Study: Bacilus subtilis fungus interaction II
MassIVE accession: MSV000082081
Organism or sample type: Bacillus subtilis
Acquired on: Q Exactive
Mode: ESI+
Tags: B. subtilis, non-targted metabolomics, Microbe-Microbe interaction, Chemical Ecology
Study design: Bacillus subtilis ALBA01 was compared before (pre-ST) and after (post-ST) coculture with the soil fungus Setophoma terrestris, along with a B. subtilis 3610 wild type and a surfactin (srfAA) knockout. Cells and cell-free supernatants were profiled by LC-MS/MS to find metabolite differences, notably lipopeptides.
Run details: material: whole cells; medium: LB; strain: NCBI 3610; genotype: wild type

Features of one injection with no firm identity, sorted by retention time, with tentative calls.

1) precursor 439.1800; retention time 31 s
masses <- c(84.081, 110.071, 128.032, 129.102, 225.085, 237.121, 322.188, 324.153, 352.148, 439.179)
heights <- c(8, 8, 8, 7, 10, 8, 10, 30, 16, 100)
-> Tentative composition C17H28N4NaO8+. (p = 0.59).
Annotated peaks: 84.081 = C5H10N+; 110.071 = C5H8N3+; 128.032 = C3H7NNaO3+; 129.102 = C6H13N2O+; 225.085 = C8H14N2NaO4+; 322.188 = C14H28NO7+ loss of C3N3NaO; 324.153 = C13H23N3NaO5+ loss of C4H5NO3; 352.148 = C14H23N3NaO6+ loss of C3H5NO2; 439.179 = C17H28N4NaO8+ precursor

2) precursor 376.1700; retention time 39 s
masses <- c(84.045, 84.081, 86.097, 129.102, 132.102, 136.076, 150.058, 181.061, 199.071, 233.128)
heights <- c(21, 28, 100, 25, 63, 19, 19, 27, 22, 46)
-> C15H26N3O8+; most likely C15H25N3O8 as [M+H]+. No structure assigned. (p = 0.88).
Annotated peaks: 84.045 = C4H6NO+; 84.081 = C5H10N+; 86.097 = C5H12N+; 129.102 = C6H13N2O+; 132.102 = C6H14NO2+; 136.076 = C8H10NO+; 181.061 = C8H9N2O3+ loss of C7H17NO5; 199.071 = C8H11N2O4+ loss of C7H15NO4; 233.128 = C13H17N2O2+ loss of C2H9NO6

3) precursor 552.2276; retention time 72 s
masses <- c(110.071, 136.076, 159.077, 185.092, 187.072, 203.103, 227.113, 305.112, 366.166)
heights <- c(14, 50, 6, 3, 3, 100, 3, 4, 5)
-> [M+H]+ of C24H33N5O10; a weak lead is CC(NC(=O)C(N)CC(=O)O)C(=O)NC(Cc1ccc(O)cc1)C(=O)N1CCCC1C(=O)NC(CO)C(=O)O or something close to it. (p = 0.54).
Structure candidates for C24H33N5O10 [M+H]+, most likely first: CC(NC(=O)C(N)CC(=O)O)C(=O)NC(Cc1ccc(O)cc1)C(=O)N1CCCC1C(=O)NC(CO)C(=O)O: 54%; something else: 46%
Annotated peaks: 110.071 = C5H8N3+; 136.076 = C8H10NO+; 159.077 = C6H11N2O3+; 203.103 = C8H15N2O4+; 366.166 = C17H24N3O6+ loss of C7H10N2O4
